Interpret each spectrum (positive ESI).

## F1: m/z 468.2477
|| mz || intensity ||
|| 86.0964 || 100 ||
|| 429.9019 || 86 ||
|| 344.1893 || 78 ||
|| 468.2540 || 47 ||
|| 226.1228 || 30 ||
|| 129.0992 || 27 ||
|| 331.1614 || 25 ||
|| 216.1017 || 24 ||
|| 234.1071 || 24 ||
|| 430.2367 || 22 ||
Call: By mass alone: 86.0964 C5H12N+. Possible markers: 86.0964 (leucine or isoleucine immonium). RT 2.2 min.

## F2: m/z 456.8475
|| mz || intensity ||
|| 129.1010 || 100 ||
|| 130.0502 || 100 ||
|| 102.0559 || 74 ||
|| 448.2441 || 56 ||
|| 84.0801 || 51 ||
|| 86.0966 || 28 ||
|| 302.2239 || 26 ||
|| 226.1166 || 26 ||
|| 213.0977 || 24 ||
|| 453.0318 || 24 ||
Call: By mass alone: 130.0502 C5H8NO3+, 86.0966 C5H12N+. Possible markers: 86.0966 (leucine or isoleucine immonium). RT 2.3 min.

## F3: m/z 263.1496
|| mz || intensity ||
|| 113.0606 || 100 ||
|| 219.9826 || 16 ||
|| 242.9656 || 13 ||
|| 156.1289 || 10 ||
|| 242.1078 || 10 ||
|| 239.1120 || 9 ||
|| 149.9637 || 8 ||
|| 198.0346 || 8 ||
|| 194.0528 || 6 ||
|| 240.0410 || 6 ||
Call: Tentative composition C12H23O6+. This scan alone may not settle the call. Confidence 0.71. RT 2.8 min.

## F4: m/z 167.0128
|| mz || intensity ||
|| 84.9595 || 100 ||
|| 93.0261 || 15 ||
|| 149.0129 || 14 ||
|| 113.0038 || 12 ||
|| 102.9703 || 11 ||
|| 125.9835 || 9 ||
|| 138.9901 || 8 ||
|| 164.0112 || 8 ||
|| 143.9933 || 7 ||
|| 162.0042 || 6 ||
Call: Reads as inorganic or metal-containing ion. This scan alone may not settle the call. Confidence 0.76. RT 2.9 min.

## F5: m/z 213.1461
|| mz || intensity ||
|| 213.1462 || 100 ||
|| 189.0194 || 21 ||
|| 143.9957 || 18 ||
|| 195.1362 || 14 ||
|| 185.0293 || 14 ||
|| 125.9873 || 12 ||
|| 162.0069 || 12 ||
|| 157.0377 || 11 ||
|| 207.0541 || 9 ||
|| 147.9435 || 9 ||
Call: Losses from the precursor: H2O to 195.1362. RT 3.9 min.

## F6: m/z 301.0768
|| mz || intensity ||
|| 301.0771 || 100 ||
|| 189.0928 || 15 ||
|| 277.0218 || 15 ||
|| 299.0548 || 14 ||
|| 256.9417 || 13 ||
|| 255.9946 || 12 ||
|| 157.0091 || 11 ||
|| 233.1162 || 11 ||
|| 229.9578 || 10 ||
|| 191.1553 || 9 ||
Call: Tentative composition C18H15NaOP+. Another ion of the same compound would help confirm this. RT 4.9 min.

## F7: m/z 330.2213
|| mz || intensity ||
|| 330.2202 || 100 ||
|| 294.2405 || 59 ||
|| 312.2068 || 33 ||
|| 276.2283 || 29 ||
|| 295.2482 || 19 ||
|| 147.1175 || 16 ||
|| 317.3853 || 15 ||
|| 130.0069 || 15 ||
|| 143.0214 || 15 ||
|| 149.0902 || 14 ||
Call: By mass alone: 147.1175 C11H15+. RT 5.3 min.

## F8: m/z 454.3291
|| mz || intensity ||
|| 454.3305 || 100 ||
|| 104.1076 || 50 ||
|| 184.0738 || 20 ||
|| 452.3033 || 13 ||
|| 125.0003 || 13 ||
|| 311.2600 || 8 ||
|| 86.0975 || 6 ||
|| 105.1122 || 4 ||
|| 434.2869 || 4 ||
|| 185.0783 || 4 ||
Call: Likely the lipid LPC O-14:0 (C22H48NO6P, [M+H]+). Confidence 0.74. RT 6.6 min.

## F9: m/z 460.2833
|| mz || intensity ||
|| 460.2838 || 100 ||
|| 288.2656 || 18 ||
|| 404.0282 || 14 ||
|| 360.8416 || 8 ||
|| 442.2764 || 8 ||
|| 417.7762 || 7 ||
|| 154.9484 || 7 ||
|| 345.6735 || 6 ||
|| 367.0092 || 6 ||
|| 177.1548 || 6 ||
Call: Not annotated. RT 6.7 min.

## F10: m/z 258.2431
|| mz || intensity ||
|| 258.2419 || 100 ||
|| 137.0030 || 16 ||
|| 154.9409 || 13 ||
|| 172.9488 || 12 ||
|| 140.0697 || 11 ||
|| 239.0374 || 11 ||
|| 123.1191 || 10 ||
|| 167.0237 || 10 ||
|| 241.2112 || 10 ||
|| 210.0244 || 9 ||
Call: Tentative composition C15H32NO2+. RT 6.9 min.

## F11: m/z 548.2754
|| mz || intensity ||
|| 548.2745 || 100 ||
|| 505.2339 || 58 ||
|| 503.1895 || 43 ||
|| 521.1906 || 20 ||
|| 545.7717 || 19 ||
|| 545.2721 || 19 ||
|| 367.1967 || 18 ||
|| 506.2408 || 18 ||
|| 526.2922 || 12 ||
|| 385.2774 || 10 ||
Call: Likely the lipid LPE 22:6 (C27H44NO7P, [M+Na]+). RT 6.9 min.

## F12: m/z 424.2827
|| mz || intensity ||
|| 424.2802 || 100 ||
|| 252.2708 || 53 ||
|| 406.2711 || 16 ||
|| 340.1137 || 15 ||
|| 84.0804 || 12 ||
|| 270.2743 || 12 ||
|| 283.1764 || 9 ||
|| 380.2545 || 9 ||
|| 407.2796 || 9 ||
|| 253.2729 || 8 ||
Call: Losses from the precursor: H2O to 406.2711. Tentative composition C20H43NO6P+. This scan alone may not settle the call. RT 7.0 min.

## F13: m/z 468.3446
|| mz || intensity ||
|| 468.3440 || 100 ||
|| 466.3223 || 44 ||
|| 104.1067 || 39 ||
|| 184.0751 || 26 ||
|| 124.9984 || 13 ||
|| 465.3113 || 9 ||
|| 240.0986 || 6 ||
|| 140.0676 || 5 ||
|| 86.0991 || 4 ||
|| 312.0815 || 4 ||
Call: Tentative composition C23H51NO6P+. RT 7.0 min.

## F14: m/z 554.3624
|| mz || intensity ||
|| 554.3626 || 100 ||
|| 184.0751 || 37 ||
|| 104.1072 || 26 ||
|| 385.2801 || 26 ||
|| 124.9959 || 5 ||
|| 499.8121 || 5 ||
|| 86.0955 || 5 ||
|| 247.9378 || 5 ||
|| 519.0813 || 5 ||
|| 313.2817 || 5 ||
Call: A weak lead: LPC 22:4, C30H54NO7P, [M+H-H2O]+. RT 7.1 min.

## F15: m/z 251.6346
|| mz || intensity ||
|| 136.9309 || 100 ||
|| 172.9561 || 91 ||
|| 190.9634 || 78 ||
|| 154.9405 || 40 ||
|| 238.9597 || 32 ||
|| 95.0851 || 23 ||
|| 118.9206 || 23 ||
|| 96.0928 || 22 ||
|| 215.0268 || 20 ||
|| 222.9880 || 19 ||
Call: Reads as inorganic or metal-containing ion. Confidence 0.65. RT 7.1 min.

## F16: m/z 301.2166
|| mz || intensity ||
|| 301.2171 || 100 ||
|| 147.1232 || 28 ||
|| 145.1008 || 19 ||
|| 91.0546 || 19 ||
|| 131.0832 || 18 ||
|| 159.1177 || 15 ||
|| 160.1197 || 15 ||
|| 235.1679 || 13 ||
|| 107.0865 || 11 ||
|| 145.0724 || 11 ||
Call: The ion is C20H29O2+. RT 7.1 min.

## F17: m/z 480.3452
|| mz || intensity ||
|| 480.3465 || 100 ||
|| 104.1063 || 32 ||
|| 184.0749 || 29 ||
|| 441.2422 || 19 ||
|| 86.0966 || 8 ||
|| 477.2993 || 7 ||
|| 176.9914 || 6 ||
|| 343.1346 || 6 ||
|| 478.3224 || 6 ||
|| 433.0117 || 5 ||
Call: Likely the lipid LPC O-16:1 (C24H50NO6P, [M+H]+). RT 7.1 min.

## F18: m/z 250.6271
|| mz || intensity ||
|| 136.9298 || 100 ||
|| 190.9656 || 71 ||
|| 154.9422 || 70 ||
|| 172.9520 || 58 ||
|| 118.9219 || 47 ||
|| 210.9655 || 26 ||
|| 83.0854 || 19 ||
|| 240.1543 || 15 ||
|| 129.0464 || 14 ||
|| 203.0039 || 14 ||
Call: Reads as inorganic or metal-containing ion. Confidence 0.80. RT 7.1 min.

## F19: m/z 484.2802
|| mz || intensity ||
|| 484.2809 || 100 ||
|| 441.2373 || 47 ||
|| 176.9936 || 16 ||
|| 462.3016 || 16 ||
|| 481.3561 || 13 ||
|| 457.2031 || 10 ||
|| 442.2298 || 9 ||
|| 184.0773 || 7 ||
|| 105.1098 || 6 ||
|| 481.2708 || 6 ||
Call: Tentative composition C23H44NNaO6P+. Another ion of the same compound would help confirm this. RT 7.1 min.

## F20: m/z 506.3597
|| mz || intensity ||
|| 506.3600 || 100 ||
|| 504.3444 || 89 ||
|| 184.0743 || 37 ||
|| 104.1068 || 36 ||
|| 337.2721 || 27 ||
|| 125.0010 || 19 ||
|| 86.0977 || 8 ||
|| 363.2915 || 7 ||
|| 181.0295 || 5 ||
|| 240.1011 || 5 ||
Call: The ion is C26H53NO6P+. RT 7.2 min.

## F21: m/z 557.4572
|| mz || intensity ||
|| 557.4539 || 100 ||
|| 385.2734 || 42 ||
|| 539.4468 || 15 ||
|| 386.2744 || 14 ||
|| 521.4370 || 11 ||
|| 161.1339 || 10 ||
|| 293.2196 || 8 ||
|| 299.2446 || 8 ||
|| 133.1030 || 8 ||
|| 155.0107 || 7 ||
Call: Losses from the precursor: H2O to 539.4468, 2 H2O to 521.4370. The ion is C36H61O4+. RT 7.2 min.

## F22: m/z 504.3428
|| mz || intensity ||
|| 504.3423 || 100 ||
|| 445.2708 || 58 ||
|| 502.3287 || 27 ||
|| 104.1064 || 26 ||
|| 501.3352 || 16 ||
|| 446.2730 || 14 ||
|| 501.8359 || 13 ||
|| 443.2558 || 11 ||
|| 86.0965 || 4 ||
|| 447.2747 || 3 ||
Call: A weak lead: LPC O-16:0, C24H52NO6P, [M+Na]+. Confidence 0.59. RT 7.5 min.

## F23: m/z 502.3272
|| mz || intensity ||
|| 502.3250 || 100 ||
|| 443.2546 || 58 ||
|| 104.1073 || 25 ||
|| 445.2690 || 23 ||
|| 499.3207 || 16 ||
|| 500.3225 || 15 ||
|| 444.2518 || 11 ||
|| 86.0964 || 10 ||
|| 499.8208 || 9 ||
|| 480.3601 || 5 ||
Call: Likely the lipid LPC O-16:1 (C24H50NO6P, [M+Na]+). Confidence 0.74. RT 7.5 min.

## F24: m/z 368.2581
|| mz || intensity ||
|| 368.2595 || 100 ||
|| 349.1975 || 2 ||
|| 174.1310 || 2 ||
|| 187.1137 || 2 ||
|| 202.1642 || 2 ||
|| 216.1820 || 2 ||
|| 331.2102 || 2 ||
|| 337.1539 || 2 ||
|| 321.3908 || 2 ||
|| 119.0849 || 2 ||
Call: Tentative composition C24H34NO2+. Another ion of the same compound would help confirm this. RT 7.5 min.

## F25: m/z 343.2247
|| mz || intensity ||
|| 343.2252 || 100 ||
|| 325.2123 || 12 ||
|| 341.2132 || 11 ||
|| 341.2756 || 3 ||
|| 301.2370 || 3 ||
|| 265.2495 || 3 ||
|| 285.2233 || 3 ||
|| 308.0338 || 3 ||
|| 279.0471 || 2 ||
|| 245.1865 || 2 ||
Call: Tentative composition C20H32NaO3+. RT 7.6 min.

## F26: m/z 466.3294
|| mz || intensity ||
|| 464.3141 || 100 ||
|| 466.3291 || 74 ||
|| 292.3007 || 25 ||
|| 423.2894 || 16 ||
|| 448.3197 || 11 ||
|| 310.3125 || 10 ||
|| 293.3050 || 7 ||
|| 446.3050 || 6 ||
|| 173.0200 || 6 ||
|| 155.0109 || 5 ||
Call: The ion is C23H49NO6P+. RT 7.6 min.

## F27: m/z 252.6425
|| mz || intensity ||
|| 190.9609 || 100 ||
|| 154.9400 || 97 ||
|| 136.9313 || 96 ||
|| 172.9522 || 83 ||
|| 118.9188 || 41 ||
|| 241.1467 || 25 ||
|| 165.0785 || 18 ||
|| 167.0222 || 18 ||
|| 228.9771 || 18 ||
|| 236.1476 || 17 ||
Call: Reads as inorganic or metal-containing ion. Confidence 0.65. RT 7.6 min.

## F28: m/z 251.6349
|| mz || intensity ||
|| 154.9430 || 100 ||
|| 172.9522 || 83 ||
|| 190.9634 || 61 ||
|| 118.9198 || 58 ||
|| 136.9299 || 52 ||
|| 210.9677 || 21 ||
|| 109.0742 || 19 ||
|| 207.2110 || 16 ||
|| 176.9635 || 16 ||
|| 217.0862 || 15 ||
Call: Reads as inorganic or metal-containing ion. Confidence 0.80. RT 7.6 min.

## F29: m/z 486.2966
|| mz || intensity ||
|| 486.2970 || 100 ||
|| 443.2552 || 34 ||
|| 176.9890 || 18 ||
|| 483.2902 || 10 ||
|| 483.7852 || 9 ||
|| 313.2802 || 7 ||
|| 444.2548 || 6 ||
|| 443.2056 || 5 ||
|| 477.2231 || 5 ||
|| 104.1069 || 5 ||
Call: Tentative composition C23H46NNaO6P+. RT 7.7 min.

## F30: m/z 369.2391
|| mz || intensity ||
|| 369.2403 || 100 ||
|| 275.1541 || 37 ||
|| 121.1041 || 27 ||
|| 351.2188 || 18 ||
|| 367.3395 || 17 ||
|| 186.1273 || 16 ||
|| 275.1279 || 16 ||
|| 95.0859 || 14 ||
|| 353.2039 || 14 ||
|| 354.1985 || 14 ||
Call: By mass alone: 95.0859 C7H11+. RT 7.8 min.

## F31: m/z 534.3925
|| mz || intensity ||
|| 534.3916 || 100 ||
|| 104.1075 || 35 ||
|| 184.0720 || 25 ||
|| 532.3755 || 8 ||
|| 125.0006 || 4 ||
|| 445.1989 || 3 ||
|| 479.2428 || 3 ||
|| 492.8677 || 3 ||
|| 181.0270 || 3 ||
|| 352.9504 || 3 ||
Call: Likely the lipid LPC O-20:2 (C28H56NO6P, [M+H]+). Confidence 0.74. RT 8.0 min.

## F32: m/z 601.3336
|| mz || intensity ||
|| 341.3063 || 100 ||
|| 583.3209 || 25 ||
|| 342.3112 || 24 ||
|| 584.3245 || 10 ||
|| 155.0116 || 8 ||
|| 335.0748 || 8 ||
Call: Losses from the precursor: H2O to 583.3209. Likely the lipid LPI 18:0 (C27H53O12P, [M+H]+). This scan alone may not settle the call. Confidence 0.79. RT 8.0 min.

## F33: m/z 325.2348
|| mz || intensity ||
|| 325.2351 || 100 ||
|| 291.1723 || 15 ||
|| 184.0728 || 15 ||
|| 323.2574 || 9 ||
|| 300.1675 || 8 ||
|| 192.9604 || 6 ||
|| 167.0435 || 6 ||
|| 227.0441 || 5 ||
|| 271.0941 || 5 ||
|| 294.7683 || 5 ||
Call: Unknown. RT 8.2 min.

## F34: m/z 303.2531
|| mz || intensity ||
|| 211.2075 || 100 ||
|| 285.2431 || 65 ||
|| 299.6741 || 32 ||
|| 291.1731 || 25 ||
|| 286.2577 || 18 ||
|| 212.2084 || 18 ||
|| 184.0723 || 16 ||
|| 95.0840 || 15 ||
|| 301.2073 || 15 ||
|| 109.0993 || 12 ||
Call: Losses from the precursor: H2O to 285.2431. The ion is C17H35O4+. Much of the strong signal is not assigned to this ion. RT 8.2 min.

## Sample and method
Source: Mus musculus
Acquired on: maXis
Sample: treatment: Streptococcus with saline; material: small intestine
Title: CalTech murine model autism study
Keywords: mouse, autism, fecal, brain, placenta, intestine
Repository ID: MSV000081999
